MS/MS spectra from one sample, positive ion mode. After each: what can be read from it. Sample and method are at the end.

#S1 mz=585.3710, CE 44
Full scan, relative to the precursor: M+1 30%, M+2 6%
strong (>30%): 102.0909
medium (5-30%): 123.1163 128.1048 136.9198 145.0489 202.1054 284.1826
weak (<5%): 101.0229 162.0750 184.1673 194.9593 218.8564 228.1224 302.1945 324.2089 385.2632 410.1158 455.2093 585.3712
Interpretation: Best ion formula, uncertain: C30H53N2O9+. Confidence 0.69. Retention 5.7 min.
Structure candidates for C30H52N2O9 [M+H]+, most likely first: 0.10 CC1(C)CC(OC(=O)CCC(=O)OC2CC(C)(C)N(CCOC(=O)CCC(=O)O)C(C)(C)C2)CC(C)(C)N1CCO (in silico); 0.90 something else

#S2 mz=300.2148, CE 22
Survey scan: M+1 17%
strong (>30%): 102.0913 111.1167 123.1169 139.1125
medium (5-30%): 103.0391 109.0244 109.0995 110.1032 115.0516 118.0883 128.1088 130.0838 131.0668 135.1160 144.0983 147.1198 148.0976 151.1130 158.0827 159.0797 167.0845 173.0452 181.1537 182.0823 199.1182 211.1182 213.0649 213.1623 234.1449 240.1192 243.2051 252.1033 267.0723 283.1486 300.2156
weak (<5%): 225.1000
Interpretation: Best ion formula, uncertain: C16H30NO4+. This scan alone may not settle the call. Confidence 0.80. Retention 5.5 min.

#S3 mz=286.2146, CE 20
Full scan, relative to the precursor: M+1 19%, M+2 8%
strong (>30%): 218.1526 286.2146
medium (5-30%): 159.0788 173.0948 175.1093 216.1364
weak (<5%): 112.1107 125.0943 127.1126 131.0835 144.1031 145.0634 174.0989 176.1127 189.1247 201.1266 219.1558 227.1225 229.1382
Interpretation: [M+H]+ of C19H27NO; probably Pentazocine, CC(C)=CCN1CCC2(C)c3cc(O)ccc3CC1C2C or a near isomer. Likely class: Morphinans. Confidence 0.79. Retention 5.6 min.
Structure candidates for C19H27NO [M+H]+, most likely first: 0.49 Pentazocine, CC(C)=CCN1CCC2(C)c3cc(O)ccc3CC1C2C; 0.11 CC(C)=CCN1CCC2(C)c3cc(O)ccc3CCC2C1; 0.06 C=CC(C)(C)N1CCC2(C)CC(Cc3ccc(O)cc32)C1; 0.05 CC(C)=CCN1CCC2(C)Cc3cc(O)ccc3C1C2C; 0.03 CC(C)=CCN1CCC2(C)CC(Cc3ccc(O)cc32)C1; 0.26 something else

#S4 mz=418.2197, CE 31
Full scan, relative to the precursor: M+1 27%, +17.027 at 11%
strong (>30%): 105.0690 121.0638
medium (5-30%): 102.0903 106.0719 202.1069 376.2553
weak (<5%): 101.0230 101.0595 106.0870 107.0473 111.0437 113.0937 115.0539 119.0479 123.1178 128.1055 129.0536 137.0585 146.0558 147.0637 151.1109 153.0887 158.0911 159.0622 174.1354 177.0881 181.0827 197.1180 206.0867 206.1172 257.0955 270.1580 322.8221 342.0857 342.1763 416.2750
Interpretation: Best ion formula, uncertain: C23H32NO6+. Confidence 0.73. Retention 5.7 min.
Structure candidates for C23H28O6 [M+NH4]+, most likely first: 0.08 Cc1ccc(C2OC(C(O)CO)C3OC(c4ccc(C)cc4)OC(C)C3O2)cc1 (in silico); 0.04 Cc1ccc(C2COC3COC(c4ccc(C)cc4)OC3C(C(O)CO)O2)cc1; 0.04 Cc1ccc(C2OC3COC(c4ccc(C)c(C)c4)OC3C(C(O)CO)O2)cc1; 0.84 something else

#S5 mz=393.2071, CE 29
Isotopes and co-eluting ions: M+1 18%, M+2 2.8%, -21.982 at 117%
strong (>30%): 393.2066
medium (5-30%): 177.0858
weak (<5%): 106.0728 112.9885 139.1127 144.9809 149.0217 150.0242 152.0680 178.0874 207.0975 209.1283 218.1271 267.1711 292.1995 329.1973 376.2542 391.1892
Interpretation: Best ion formula, uncertain: C16H34NaO9+. Another ion of the same compound would help confirm this. Retention 5.6 min.

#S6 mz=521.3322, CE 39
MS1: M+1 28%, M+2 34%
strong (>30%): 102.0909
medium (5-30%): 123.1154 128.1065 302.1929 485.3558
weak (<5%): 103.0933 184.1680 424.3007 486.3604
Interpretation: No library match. Tentative formulas, best first: C26H50ClN2O6+ 0.38. Precursor loses HCl to 485.3558. Small ions: 128.1065 C7H14NO+, 123.1154 C9H15+, 102.0909 C5H12NO+. Retention 5.5 min.

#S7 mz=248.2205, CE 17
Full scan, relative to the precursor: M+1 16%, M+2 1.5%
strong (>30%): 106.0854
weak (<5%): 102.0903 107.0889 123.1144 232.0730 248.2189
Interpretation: Best ion formula, uncertain: C13H30NO3+. Confidence 0.53. Retention 5.6 min.

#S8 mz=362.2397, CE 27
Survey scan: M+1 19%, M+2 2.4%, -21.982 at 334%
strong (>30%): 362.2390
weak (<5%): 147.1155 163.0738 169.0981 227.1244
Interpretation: [M+Na]+ of C18H33N3O3, probably O=C1CCCCCNC(=O)CCCCCNC(=O)CCCCCN1. Likely class: Lactams. Another ion of the same compound would help confirm this. Confidence 0.70. Retention 5.5 min.

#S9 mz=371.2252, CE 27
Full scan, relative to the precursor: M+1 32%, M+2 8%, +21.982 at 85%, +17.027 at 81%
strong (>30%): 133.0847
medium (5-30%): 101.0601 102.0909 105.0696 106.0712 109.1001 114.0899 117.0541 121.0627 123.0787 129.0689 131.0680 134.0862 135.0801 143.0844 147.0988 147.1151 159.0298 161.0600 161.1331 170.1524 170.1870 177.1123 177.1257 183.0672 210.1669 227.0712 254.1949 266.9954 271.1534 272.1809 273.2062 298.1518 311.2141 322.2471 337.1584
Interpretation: Best ion formula, uncertain: C16H35O9+. Confidence 0.53. Retention 5.6 min.

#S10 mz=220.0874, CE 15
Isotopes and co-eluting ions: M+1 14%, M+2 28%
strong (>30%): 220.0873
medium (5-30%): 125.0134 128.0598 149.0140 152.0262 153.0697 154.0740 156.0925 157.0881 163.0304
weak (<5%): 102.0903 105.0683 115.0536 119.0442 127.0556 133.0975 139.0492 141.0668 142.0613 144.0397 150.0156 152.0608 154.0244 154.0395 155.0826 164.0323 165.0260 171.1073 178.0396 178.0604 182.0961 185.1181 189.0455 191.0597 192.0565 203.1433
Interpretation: [M+H-H2O]+ of C13H16ClNO, probably Ketamine, CNC1(c2ccccc2Cl)CCCCC1=O. Likely class: Benzene and substituted derivatives. This scan alone may not settle the call. Confidence 0.78. Retention 5.5 min.
Structure candidates for C13H16ClNO [M+H-H2O]+, most likely first: 0.78 Ketamine, CNC1(c2ccccc2Cl)CCCCC1=O; 0.06 1-(2-chlorophenyl)-2-methyliminocyclohexan-1-ol, CN=C1CCCCC1(O)c1ccccc1Cl; 0.03 2-(4-chlorophenyl)-2-(methylamino)cyclohexan-1-one, CNC1(c2ccc(Cl)cc2)CCCCC1=O; 0.13 something else

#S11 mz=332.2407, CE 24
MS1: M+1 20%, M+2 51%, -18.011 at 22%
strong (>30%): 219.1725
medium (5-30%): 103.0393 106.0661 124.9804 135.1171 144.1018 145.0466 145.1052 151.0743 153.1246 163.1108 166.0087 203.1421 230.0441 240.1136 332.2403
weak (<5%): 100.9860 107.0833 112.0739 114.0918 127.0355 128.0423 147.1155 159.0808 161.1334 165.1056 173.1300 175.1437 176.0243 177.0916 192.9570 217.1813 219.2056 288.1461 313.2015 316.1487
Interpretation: Best ion formula, uncertain: C17H34NO5+. Another ion of the same compound would help confirm this. Confidence 0.90. Retention 5.6 min.

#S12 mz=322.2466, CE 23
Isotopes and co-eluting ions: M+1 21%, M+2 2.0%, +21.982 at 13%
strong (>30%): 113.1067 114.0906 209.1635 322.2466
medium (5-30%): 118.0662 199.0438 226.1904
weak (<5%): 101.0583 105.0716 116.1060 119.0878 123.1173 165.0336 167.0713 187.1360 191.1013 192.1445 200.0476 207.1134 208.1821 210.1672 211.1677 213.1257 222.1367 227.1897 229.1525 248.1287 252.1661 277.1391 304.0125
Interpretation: Best ion formula, uncertain: C18H32N3O2+. Confidence 0.83. Retention 5.6 min.

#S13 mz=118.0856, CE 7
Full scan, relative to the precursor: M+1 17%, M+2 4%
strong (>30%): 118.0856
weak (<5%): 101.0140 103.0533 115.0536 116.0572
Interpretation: Best ion formula, uncertain: C5H12NO2+. Retention 5.7 min.

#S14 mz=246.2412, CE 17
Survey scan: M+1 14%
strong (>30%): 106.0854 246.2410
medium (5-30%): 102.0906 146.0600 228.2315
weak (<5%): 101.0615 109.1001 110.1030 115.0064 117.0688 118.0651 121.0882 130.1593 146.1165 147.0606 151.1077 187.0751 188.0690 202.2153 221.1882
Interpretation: The ion is C14H32NO2+. This scan alone may not settle the call. Confidence 0.95. Retention 5.6 min.
Structure candidates for C14H28O2 [M+NH4]+, most likely first: 0.23 Myristic acid, CCCCCCCCCCCCCC(=O)O; 0.77 something else

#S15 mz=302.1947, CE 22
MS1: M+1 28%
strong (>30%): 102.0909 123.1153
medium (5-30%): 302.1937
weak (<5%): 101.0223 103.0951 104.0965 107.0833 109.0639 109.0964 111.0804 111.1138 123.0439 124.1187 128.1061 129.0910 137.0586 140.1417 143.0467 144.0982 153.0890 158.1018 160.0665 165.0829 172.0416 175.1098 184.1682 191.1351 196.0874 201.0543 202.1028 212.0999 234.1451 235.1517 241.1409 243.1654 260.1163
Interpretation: Tentatively CC1(C)CC(OC(=O)CCC(=O)O)CC(C)(C)N1CCO or a related isomer (C15H27NO5, [M+H]+). Confidence 0.51. Retention 5.6 min.
Structure candidates for C15H27NO5 [M+H]+, most likely first: 0.29 CC1(C)CC(OC(=O)CCC(=O)O)CC(C)(C)N1CCO; 0.10 CCON1C(C)(C)CC(OC(=O)CCC(=O)O)CC1(C)C; 0.05 CC(O)N1C(C)(C)CC(OC(=O)CCC(=O)O)CC1(C)C; 0.56 something else

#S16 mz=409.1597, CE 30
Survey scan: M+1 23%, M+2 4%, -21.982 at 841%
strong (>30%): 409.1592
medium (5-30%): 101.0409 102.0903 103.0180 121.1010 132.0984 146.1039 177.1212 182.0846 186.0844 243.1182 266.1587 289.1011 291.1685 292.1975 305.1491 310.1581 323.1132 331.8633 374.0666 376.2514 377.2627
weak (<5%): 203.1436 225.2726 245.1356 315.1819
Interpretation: The ion is C22H26NaO6+. Another ion of the same compound would help confirm this. Retention 5.6 min.

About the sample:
Organism or sample type: Homo sapiens
Acquired on: Agilent 6550 QTOF
Material: follicular fluid
Method: RPLC positive mode
This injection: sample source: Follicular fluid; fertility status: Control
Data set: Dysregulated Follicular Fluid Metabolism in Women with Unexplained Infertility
